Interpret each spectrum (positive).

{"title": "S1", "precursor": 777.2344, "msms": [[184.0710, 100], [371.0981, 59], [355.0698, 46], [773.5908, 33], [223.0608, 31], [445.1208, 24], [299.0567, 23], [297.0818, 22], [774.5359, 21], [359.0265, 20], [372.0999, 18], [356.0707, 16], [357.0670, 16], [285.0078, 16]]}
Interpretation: Reads as siloxane background ion. It comes off at 12.8 min.

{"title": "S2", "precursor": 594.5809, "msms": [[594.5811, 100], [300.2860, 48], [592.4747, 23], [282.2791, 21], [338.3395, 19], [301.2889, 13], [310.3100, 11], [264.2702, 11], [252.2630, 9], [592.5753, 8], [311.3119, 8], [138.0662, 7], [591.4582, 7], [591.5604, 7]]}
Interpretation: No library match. No formula scored well. It comes off at 12.9 min.

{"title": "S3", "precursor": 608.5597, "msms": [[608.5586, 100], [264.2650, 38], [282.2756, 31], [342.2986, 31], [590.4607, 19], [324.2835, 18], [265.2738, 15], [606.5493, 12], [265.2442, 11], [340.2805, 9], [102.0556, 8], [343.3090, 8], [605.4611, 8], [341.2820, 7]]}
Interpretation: Best ion formula, uncertain: C38H74NO4+. It comes off at 13.0 min.

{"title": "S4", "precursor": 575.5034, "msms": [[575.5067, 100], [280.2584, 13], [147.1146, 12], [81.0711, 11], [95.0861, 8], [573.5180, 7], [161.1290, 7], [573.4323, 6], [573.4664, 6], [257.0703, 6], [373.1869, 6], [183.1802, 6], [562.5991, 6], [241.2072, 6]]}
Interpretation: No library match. No formula scored well. Low-mass fragments fit 95.0861 C7H11+. It comes off at 13.0 min.

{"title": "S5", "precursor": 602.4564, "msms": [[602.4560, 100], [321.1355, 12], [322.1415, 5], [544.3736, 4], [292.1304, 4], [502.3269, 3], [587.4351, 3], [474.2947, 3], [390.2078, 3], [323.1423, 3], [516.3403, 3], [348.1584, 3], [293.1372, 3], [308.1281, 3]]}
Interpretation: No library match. Candidate ion formulas, none certain: C40H60NO3+ (score 0.25, explains 82%). It comes off at 13.1 min.

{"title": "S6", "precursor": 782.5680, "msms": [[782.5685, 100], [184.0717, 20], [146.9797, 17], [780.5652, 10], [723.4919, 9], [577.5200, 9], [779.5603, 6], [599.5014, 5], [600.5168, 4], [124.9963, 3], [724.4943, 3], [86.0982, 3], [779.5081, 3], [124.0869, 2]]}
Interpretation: Best ion formula, uncertain: C42H82NNaO8P+. Likely class: Glycerophospholipids. It comes off at 13.2 min.
Annotated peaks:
  146.9797 = C2H5NaO4P+
  577.5200 = C37H69O4+
  723.4919 = C39H73NaO8P+ (C3H9N lost)
  782.5685 = C42H82NNaO8P+ (precursor)

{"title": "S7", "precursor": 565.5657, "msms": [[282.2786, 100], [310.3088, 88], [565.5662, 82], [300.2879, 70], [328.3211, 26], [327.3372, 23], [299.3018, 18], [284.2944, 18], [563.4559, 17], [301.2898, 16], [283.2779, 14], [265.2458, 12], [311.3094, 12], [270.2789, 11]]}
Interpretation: Best ion formula, uncertain: C36H73N2O2+. It comes off at 13.5 min.
Annotated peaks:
  270.2789 = C17H36NO+
  282.2786 = C18H36NO+
  284.2944 = C18H38NO+
  299.3018 = C18H39N2O+
  300.2879 = C18H38NO2+
  310.3088 = C20H40NO+
  327.3372 = C20H43N2O+
  328.3211 = C20H42NO2+
  565.5662 = C36H73N2O2+ (precursor)
Candidates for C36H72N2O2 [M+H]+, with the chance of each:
  N-[2-(hexadecanoylamino)ethyl]octadecanamide, CCCCCCCCCCCCCCCCCC(=O)NCCNC(=O)CCCCCCCCCCCCCCC (0.21)
  N-[4-(hexadecanoylamino)butyl]hexadecanamide, CCCCCCCCCCCCCCCC(=O)NCCCCNC(=O)CCCCCCCCCCCCCCC (0.08)
  other (0.71)

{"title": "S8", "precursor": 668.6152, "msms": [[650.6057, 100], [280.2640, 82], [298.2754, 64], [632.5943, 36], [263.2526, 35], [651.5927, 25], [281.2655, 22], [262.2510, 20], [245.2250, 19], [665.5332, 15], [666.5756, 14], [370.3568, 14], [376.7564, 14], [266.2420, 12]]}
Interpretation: A weak lead: Cer 41:1;O4, C41H81NO5, [M+H]+. It comes off at 13.6 min.
Annotated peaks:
  245.2250 = C18H29+
  262.2510 = C18H32N+
  280.2640 = C18H34NO+
  632.5943 = C41H78NO3+ (2 H2O lost)
  650.6057 = C41H80NO4+ (H2O lost)
  651.5927 = C41H79O5+ (NH3 lost)

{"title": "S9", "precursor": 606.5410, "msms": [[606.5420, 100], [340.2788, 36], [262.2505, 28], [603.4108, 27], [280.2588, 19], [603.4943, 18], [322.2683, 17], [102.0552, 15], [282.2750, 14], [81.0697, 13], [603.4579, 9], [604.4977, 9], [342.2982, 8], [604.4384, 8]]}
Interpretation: Best ion formula, uncertain: C38H72NO4+. Another ion of the same compound would help confirm this. It comes off at 13.7 min.
Annotated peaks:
  81.0697 = C6H9+
  102.0552 = C4H8NO2+
  262.2505 = C18H32N+
  280.2588 = C18H34NO+
  282.2750 = C18H36NO+
  322.2683 = C20H36NO2+
  340.2788 = C20H38NO3+
  342.2982 = C20H40NO3+
  606.5420 = C38H72NO4+ (precursor)

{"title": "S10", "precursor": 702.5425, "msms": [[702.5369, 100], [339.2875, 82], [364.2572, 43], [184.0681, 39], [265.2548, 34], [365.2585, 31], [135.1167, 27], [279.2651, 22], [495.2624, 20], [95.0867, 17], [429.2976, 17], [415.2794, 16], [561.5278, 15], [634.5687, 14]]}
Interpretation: Best ion formula, uncertain: C39H77NO7P+. Likely class: Glycerophospholipids. It comes off at 13.8 min.
Annotated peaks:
  135.1167 = C10H15+
  279.2651 = C19H35O+
  339.2875 = C21H39O3+
  415.2794 = C19H44O7P+
  561.5278 = C34H74O3P+ (C5H3NO4 lost)
  702.5369 = C39H77NO7P+ (precursor)

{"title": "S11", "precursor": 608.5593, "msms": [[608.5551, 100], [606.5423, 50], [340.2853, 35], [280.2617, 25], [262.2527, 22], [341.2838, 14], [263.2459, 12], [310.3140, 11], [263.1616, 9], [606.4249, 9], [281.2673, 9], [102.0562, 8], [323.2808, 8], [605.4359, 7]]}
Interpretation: Best ion formula, uncertain: C38H74NO4+. It comes off at 13.9 min.

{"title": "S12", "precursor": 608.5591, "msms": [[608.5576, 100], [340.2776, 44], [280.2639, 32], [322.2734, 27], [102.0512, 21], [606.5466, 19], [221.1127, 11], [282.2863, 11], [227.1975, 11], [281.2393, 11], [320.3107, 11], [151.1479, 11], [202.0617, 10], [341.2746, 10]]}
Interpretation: Best ion formula, uncertain: C38H74NO4+. It comes off at 14.5 min.

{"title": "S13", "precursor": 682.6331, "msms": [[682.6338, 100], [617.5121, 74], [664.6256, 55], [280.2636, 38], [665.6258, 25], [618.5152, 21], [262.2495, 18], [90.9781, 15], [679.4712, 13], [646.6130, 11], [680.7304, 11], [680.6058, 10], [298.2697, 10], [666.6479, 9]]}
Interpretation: Composition C42H84NO5+; not identified further. It comes off at 14.5 min.

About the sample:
Species: Mus musculus
MS platform: maXis
Genotype: wild type
Antibiotics: none
Strain: C57Bl/6
Time: 11 months
Extract: ethanol-water (9:1)
Material: feces
Method: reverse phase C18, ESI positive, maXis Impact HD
Treatment: normal chow diet
Health: NASH,lean, adenomas
Data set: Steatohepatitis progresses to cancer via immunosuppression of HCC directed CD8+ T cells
